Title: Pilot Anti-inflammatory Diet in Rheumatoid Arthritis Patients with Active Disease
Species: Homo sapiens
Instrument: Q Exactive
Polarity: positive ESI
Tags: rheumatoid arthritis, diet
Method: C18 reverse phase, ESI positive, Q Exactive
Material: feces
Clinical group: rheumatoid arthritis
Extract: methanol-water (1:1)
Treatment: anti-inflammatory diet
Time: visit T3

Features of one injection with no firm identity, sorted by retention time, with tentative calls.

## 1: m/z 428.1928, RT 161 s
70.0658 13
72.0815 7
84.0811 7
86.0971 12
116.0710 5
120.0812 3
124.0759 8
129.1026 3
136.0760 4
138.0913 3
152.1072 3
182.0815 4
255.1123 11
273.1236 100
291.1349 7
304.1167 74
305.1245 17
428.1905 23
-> Small ions: 124.0759 C7H10NO+, 116.0710 C5H10NO2+, 86.0971 C5H12N+, 84.0811 C5H10N+, 72.0815 C4H10N+, 70.0658 C4H8N+.

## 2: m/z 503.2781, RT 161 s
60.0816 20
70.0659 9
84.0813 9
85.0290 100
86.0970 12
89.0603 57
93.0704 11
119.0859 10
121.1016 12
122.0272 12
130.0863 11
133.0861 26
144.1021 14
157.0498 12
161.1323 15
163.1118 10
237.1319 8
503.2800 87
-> Small ions: 163.1118 C11H15O+, 161.1323 C12H17+, 144.1021 C7H14NO2+, 133.0861 C6H13O3+, 130.0863 C6H12NO2+, 121.1016 C9H13+, 119.0859 C9H11+, 93.0704 C7H9+, 89.0603 C4H9O2+, 86.0970 C5H12N+, 85.0290 C4H5O2+, 84.0813 C5H10N+, 70.0659 C4H8N+. Possible markers: 133.0861 (polyethylene glycol unit), 89.0603 (polyethylene glycol unit), 85.0290 (the acylcarnitine marker). Candidate ion formulas, none certain: C24H43N2O7S+ (94% of fragment height).

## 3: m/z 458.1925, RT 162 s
108.0448 5 "C6H6NO+"
124.0759 15 "C7H10NO+"
138.0914 72 "C8H12NO+"
168.0656 17 "C8H10NO3+"
281.0923 3
286.0709 14 "C15H12NO5+ (loss of C8H16N2O2)"
299.1026 48 "C16H15N2O4+ (loss of C7H13NO3)"
303.0976 11 "C15H15N2O5+ (loss of C8H13NO2)"
304.0816 35 "C15H14NO6+ (loss of C8H14N2O)"
317.1133 100 "C16H17N2O5+ (loss of C7H11NO2)"
321.1081 42 "C15H17N2O6+ (loss of C8H11NO)"
458.1922 9 "C23H28N3O7+ precursor"
-> Best ion formula, uncertain: C23H28N3O7+.

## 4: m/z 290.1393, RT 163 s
84.0814 6 "C5H10N+"
102.0918 10 "C5H12NO+ (loss of C11H8O3)"
112.1124 4
123.0444 4 "C7H7O2+ (loss of C9H13NO2)"
133.0649 4 "C9H9O+ (loss of C7H11NO3)"
147.0442 7 "C9H7O2+ (loss of C7H13NO2)"
161.0598 8 "C10H9O2+ (loss of C6H11NO2)"
171.0442 7 "C11H7O2+ (loss of C5H13NO2)"
189.0547 100 "C11H9O3+ (loss of C5H11NO)"
290.1388 56 "C16H20NO4+ precursor"
-> Tentatively O=C(C=CC=Cc1ccc(O)c(O)c1)N1CCC(O)CC1 (C16H19NO4, [M+H]+).
Ranked candidates for C16H19NO4 [M+H]+: O=C(C=CC=Cc1ccc(O)c(O)c1)N1CCC(O)CC1: 0.70 | other: 0.30

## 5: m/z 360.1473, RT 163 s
86.0970 14 "C5H12N+"
117.0701 14 "C9H9+"
119.0859 17 "C9H11+"
122.0273 26 "C3H8NO2S+"
133.1014 31 "C10H13+"
159.1168 34 "C12H15+"
161.1325 57 "C12H17+ (loss of C4H9NO6S)"
169.1221 14 "C10H17O2+ (loss of C6H9NO4S)"
175.1483 16 "C13H19+ (loss of C3H7NO6S)"
185.1327 19 "C14H17+ (loss of C2H9NO6S)"
203.1432 100 "C14H19O+ (loss of C2H7NO5S)"
221.1536 97 "C14H21O2+ (loss of C2H5NO4S)"
253.0892 46 "C13H17O3S+ (loss of C3H9NO3)"
271.1004 14 "C13H19O4S+ (loss of C3H7NO2)"
278.1220 14 "C15H20NO2S+ (loss of CH6O4)"
296.1314 14 "C15H22NO3S+ (loss of CH2O2 + H2O)"
342.1745 22
360.1476 32 "C16H26NO6S+ precursor"
-> Best ion formula, uncertain: C16H26NO6S+.

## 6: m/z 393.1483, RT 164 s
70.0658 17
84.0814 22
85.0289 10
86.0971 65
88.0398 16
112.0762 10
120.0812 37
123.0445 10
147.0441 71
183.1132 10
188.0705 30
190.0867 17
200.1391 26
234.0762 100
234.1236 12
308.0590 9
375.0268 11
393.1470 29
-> Small ions: 123.0445 C7H7O2+, 120.0812 C8H10N+, 112.0762 C6H10NO+, 88.0398 C3H6NO2+, 86.0971 C5H12N+, 85.0289 C4H5O2+, 84.0814 C5H10N+, 70.0658 C4H8N+. Possible markers: 120.0812 (phenylalanine immonium), 86.0971 (leucine or isoleucine immonium), 84.0814 (lysine or pipecolate immonium). Candidate ion formulas, none certain: C19H25N2O5S+ (87% of fragment height).

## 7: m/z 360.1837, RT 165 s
70.0660 12 "C4H8N+"
86.0974 11 "C5H12N+"
93.0709 11 "C7H9+"
107.0864 10 "C8H11+"
117.0705 9 "C9H9+"
119.0856 19 "C9H11+"
122.0273 19 "C3H8NO2S+"
133.1014 24 "C10H13+"
159.1168 27 "C12H15+"
161.1328 43 "C12H17+ (loss of C5H13NO5S)"
175.1486 14 "C13H19+ (loss of C4H11NO5S)"
185.1326 19 "C14H17+ (loss of C3H13NO5S)"
203.1432 86 "C14H19O+ (loss of C3H11NO4S)"
221.1537 100 "C14H21O2+ (loss of C3H9NO3S)"
253.0889 25
342.1725 23
343.1572 10 "C17H27O5S+ (loss of NH3)"
360.1881 16 "C17H30NO5S+ precursor"
-> Likely formula C17H29NO5S ([M+H]+, ion C17H30NO5S+).

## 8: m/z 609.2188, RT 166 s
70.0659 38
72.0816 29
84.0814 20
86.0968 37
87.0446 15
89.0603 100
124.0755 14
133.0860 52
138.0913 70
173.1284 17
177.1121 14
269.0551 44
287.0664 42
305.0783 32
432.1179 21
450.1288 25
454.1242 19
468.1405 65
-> Small ions: 133.0860 C6H13O3+, 89.0603 C4H9O2+, 87.0446 C4H7O2+, 86.0968 C5H12N+, 84.0814 C5H10N+, 70.0659 C4H8N+. Possible markers: 133.0860 (polyethylene glycol unit), 89.0603 (polyethylene glycol unit), 86.0968 (leucine or isoleucine immonium).

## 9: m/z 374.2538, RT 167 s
60.0816 9 "C3H10N+"
69.0707 8 "C5H9+"
70.0658 7 "C4H8N+"
79.0549 5 "C6H7+"
84.0813 5 "C5H10N+"
85.0293 13 "C4H5O2+"
85.0655 7 "C5H9O+"
86.0971 7 "C5H12N+"
93.0705 9 "C7H9+"
97.0652 5 "C6H9O+"
107.0861 8 "C8H11+"
109.1017 4 "C8H13+"
135.1170 37 "C10H15+"
153.1274 20 "C10H17O+"
171.1379 17 "C10H19O2+"
297.1699 9 "C16H25O5+ (loss of C3H11NO)"
356.1313 12
374.2538 100 "C19H36NO6+ precursor"
-> Likely formula C19H35NO6 ([M+H]+, ion C19H36NO6+). Class: Fatty Acyls.

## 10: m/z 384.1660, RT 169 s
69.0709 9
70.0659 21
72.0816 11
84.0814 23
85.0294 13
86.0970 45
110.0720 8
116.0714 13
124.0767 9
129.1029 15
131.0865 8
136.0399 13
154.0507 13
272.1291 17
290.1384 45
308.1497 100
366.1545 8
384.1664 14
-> Small ions: 154.0507 C7H8NO3+, 129.1029 C6H13N2O+, 116.0714 C5H10NO2+, 86.0970 C5H12N+, 84.0814 C5H10N+, 70.0659 C4H8N+. Possible markers: 86.0970 (leucine or isoleucine immonium), 84.0814 (lysine or pipecolate immonium), 70.0659 (proline immonium).

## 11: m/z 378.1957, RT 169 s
70.0659 33 "C4H8N+"
72.0815 44 "C4H10N+"
84.0814 34 "C5H10N+"
86.0970 100 "C5H12N+"
88.0402 20 "C3H6NO2+"
95.0864 25 "C7H11+"
116.0714 24 "C5H10NO2+"
120.0811 95 "C8H10N+"
122.0271 45 "C3H8NO2S+"
129.0548 32 "C6H9O3+"
161.1321 33 "C12H17+"
180.1019 51 "C10H14NO2+ (loss of C7H18O4S)"
185.1651 42
203.1443 20 "C14H19O+ (loss of C3H13NO5S)"
221.1543 51 "C14H21O2+ (loss of C3H11NO4S)"
233.1643 33
239.1639 48 "C14H23O3+ (loss of C3H9NO3S)"
360.1841 21 "C17H30NO5S+ (loss of H2O)"
-> Best ion formula, uncertain: C17H32NO6S+. This ion alone may not settle the call.

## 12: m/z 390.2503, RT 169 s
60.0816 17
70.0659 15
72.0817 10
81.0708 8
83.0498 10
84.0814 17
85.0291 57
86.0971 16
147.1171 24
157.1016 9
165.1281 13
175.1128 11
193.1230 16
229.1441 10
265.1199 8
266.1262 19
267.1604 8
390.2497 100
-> Small ions: 165.1281 C11H17O+, 157.1016 C12H13+, 147.1171 C11H15+, 86.0971 C5H12N+, 85.0291 C4H5O2+, 84.0814 C5H10N+, 83.0498 C5H7O+, 70.0659 C4H8N+, 60.0816 C3H10N+. Possible markers: 86.0971 (leucine or isoleucine immonium), 85.0291 (the acylcarnitine marker), 84.0814 (lysine or pipecolate immonium).

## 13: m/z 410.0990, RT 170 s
70.0657 11 "C4H8N+"
84.0814 10
85.0290 23 "C4H5O2+"
86.0972 20
116.0708 6
120.0812 19 "C8H10N+"
124.0761 6
129.1024 6
145.1010 5
157.1013 6
253.1957 16
271.2056 9
320.0669 7 "C17H10N3O4+ (loss of C3H6O3)"
330.0883 6 "C19H12N3O3+ (loss of CH4O4)"
346.0826 6 "C19H12N3O4+ (loss of CH2O2 + H2O)"
374.0775 61 "C20H12N3O5+ (loss of 2 H2O)"
392.0892 100 "C20H14N3O6+ (loss of H2O)"
410.0976 98 "C20H16N3O7+ precursor"
-> Likely formula C20H15N3O7 ([M+H]+, ion C20H16N3O7+). A better scan would help confirm this.

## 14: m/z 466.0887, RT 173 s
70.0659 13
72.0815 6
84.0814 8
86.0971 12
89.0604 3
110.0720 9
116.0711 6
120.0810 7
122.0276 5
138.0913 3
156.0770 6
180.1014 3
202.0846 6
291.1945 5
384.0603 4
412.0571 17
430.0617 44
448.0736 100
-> Losses from the precursor: 3 H2O to 412.0571. Small ions: 156.0770 C6H10N3O2+, 120.0810 C8H10N+, 116.0711 C5H10NO2+, 86.0971 C5H12N+, 84.0814 C5H10N+, 72.0815 C4H10N+, 70.0659 C4H8N+.

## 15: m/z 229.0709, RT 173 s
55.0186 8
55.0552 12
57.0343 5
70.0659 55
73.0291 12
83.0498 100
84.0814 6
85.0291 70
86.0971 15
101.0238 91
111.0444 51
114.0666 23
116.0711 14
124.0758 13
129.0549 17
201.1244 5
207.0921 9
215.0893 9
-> Small ions: 129.0549 C6H9O3+, 124.0758 C7H10NO+, 114.0666 C4H8N3O+, 111.0444 C6H7O2+, 101.0238 C4H5O3+, 85.0291 C4H5O2+, 83.0498 C5H7O+, 73.0291 C3H5O2+, 70.0659 C4H8N+. Possible markers: 70.0659 (proline immonium).

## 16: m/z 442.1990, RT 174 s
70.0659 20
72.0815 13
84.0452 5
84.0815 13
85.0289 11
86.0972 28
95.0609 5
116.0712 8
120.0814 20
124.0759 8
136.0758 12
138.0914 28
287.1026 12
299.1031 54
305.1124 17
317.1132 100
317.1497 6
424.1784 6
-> Small ions: 138.0914 C8H12NO+, 136.0758 C8H10NO+, 124.0759 C7H10NO+, 120.0814 C8H10N+, 116.0712 C5H10NO2+, 86.0972 C5H12N+, 85.0289 C4H5O2+, 84.0815 C5H10N+, 84.0452 C4H6NO+, 72.0815 C4H10N+, 70.0659 C4H8N+. Possible markers: 120.0814 (phenylalanine immonium), 86.0972 (leucine or isoleucine immonium), 70.0659 (proline immonium).

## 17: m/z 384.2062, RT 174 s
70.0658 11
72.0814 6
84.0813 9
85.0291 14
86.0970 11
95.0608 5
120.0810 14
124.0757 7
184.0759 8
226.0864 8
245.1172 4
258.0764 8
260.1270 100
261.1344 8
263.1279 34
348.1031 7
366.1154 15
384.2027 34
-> Small ions: 124.0757 C7H10NO+, 120.0810 C8H10N+, 86.0970 C5H12N+, 85.0291 C4H5O2+, 84.0813 C5H10N+, 72.0814 C4H10N+, 70.0658 C4H8N+.

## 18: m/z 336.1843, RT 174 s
69.0706 6 "C5H9+"
81.0706 8 "C6H9+"
95.0861 14 "C7H11+"
97.0653 5 "C6H9O+"
102.0919 6 "C5H12NO+"
105.0704 5 "C8H9+"
119.0857 8 "C9H11+"
122.0274 5
133.1013 7 "C10H13+"
135.1170 6 "C10H15+"
137.1326 5 "C10H17+ (loss of C8H10ClN3O)"
158.1541 25 "C9H20NO+ (loss of C9H7ClN2)"
161.1326 33 "C12H17+ (loss of C6H10ClN3O)"
179.1431 32 "C12H19O+ (loss of C6H8ClN3)"
197.1538 13
247.0998 100 "C14H16ClN2+ (loss of C4H11NO)"
319.1588 5 "C18H24ClN2O+ (loss of NH3)"
336.1837 62 "C18H27ClN3O+ precursor"
-> [M+H]+ of C18H26ClN3O, probably Hydroxychloroquine, CCN(CCO)CCCC(C)Nc1ccnc2cc(Cl)ccc12. A better scan would help confirm this.
Ranked candidates for C18H26ClN3O [M+H]+: Hydroxychloroquine, CCN(CCO)CCCC(C)Nc1ccnc2cc(Cl)ccc12: 0.80 | other: 0.20

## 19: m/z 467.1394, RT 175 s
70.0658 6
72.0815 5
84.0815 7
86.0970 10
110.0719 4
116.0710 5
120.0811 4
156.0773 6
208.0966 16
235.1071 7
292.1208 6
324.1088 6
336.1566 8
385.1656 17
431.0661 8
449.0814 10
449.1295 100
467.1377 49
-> Losses from the precursor: H2O to 449.1295. Small ions: 156.0773 C6H10N3O2+, 86.0970 C5H12N+, 84.0815 C5H10N+, 70.0658 C4H8N+. Candidate ion formulas, none certain: C18H28N4NaO5S2+ (90% of fragment height).

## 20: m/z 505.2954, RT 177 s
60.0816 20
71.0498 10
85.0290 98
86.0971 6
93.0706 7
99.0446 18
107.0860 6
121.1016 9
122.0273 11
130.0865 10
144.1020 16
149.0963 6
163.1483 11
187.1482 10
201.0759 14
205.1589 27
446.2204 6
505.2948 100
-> Small ions: 163.1483 C12H19+, 149.0963 C10H13O+, 144.1020 C7H14NO2+, 130.0865 C6H12NO2+, 121.1016 C9H13+, 107.0860 C8H11+, 99.0446 C5H7O2+, 93.0706 C7H9+, 86.0971 C5H12N+, 85.0290 C4H5O2+, 71.0498 C4H7O+. Possible markers: 85.0290 (the acylcarnitine marker).

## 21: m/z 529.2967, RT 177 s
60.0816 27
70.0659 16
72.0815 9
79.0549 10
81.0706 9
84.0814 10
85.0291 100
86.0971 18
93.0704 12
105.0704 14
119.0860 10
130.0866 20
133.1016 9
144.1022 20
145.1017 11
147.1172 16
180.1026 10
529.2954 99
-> Small ions: 147.1172 C11H15+, 145.1017 C11H13+, 144.1022 C7H14NO2+, 133.1016 C10H13+, 130.0866 C6H12NO2+, 119.0860 C9H11+, 105.0704 C8H9+, 93.0704 C7H9+, 86.0971 C5H12N+, 85.0291 C4H5O2+, 84.0814 C5H10N+, 81.0706 C6H9+, 79.0549 C6H7+, 72.0815 C4H10N+, 70.0659 C4H8N+. Possible markers: 86.0971 (leucine or isoleucine immonium), 85.0291 (the acylcarnitine marker), 70.0659 (proline immonium). Candidate ion formulas, none certain: C22H45N2O12+ (90% of fragment height).

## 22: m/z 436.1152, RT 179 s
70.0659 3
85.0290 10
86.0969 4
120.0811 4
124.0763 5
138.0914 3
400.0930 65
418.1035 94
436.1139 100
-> Small ions: 85.0290 C4H5O2+. Candidate ion formulas, none certain: C17H23N3NaO7S+ (94% of fragment height); C22H18N3O7+ (85% of fragment height); C23H22N3O2S2+ (88% of fragment height).

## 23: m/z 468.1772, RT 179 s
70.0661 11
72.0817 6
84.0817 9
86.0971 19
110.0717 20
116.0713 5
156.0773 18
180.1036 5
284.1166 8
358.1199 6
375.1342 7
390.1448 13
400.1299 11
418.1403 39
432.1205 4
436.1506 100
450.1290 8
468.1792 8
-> Losses from the precursor: CH4O to 436.1506. Small ions: 156.0773 C6H10N3O2+, 110.0717 C5H8N3+, 86.0971 C5H12N+. Possible markers: 110.0717 (histidine immonium), 86.0971 (leucine or isoleucine immonium). Candidate ion formulas, none certain: C24H26N3O7+ (77% of fragment height).

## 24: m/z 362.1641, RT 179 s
81.0706 30 "C6H9+"
89.0604 22 "C4H9O2+"
93.0704 17 "C7H9+"
95.0861 20 "C7H11+"
121.0653 18 "C8H9O+"
122.0273 100 "C3H8NO2S+"
159.1173 16 "C12H15+"
163.1485 18 "C12H19+ (loss of C4H9NO6S)"
177.1274 22 "C12H17O+ (loss of C4H11NO5S)"
180.0655 27 "C9H10NO3+ (loss of C7H18O3S)"
181.0689 31 "C10H13OS+ (loss of C6H15NO5)"
187.1121 23 "C13H15O+ (loss of C3H13NO5S)"
195.1379 16 "C12H19O2+ (loss of C4H9NO4S)"
205.1227 35 "C13H17O2+ (loss of C3H11NO4S)"
205.1586 19 "C14H21O+ (loss of C2H7NO5S)"
223.1346 19
223.1695 56 "C14H23O2+ (loss of C2H5NO4S)"
241.1432 35 "C13H21O4+ (loss of C3H7NO2S)"
-> Likely formula C16H27NO6S ([M+H]+, ion C16H28NO6S+). Class: Carboxylic acids and derivatives.

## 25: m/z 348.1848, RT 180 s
67.0550 22 "C5H7+"
70.0658 11 "C4H8N+"
81.0705 85 "C6H9+"
85.0290 27 "C4H5O2+"
93.0705 17 "C7H9+"
95.0861 80 "C7H11+"
107.0858 26 "C8H11+"
109.1014 19 "C8H13+"
122.0273 100 "C3H8NO2S+"
124.0760 11 "C7H10NO+"
131.0858 23 "C10H11+"
147.1167 12 "C11H15+"
149.1327 18 "C11H17+ (loss of C5H13NO5S)"
161.1319 20 "C12H17+ (loss of C4H13NO5S)"
173.1325 66 "C13H17+ (loss of C3H13NO5S)"
179.1434 15 "C12H19O+ (loss of C4H11NO4S)"
191.1428 27 "C13H19O+ (loss of C3H11NO4S)"
209.1537 46 "C13H21O2+ (loss of C3H9NO3S)"
-> Best ion formula, uncertain: C16H30NO5S+.
